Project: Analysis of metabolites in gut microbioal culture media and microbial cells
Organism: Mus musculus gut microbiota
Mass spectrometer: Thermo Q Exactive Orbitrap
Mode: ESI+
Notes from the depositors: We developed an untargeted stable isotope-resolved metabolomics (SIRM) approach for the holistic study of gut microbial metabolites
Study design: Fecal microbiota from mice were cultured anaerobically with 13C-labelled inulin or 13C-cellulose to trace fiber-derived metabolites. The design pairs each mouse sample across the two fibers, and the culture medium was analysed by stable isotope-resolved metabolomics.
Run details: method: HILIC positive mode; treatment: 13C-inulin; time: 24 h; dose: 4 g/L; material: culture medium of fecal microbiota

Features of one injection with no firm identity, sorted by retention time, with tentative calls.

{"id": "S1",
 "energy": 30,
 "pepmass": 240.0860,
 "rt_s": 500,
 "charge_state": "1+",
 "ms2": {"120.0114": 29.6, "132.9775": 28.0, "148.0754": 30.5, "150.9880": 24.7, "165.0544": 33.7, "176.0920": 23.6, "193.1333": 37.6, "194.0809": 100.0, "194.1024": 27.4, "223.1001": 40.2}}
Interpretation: Tentatively 2-(carboxymethylamino)-3-(4-hydroxyphenyl)propanoic acid, O=C(O)CNC(Cc1ccc(O)cc1)C(=O)O or a related isomer (C11H13NO5, [M+H]+). The spectrum may be mixed.

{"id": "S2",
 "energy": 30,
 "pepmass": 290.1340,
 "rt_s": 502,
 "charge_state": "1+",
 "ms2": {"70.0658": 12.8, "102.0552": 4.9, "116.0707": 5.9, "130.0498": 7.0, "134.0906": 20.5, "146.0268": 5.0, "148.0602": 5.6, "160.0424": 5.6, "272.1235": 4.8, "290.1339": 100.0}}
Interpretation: Mass differences fit H2O to 272.1235. By mass alone: 130.0498 C5H8NO3+, 116.0707 C5H10NO2+, 102.0552 C4H8NO2+, 70.0658 C4H8N+. Possible markers: 70.0658 (proline immonium).

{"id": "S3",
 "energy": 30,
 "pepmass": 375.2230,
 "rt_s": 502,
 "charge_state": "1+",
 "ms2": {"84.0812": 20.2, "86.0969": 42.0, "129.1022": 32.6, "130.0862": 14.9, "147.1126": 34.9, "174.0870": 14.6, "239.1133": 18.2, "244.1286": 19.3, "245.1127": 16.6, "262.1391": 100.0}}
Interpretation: Tentatively aspartylisoleucyllysine, CCC(C)C(NC(=O)C(N)CC(=O)O)C(=O)NC(CCCCN)C(=O)O or a related isomer (C16H30N4O6, [M+H]+). Class: Polypeptides. Confidence 0.51.
Assigned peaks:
- 262.1391: C10H20N3O5+
- 245.1127: C10H17N2O5+
- 244.1286: C10H18N3O4+
- 174.0870: C6H12N3O3+
- 147.1126: C6H15N2O2+
- 130.0862: C6H12NO2+
- 129.1022: C6H13N2O+
- 86.0969: C5H12N+
- 84.0812: C5H10N+
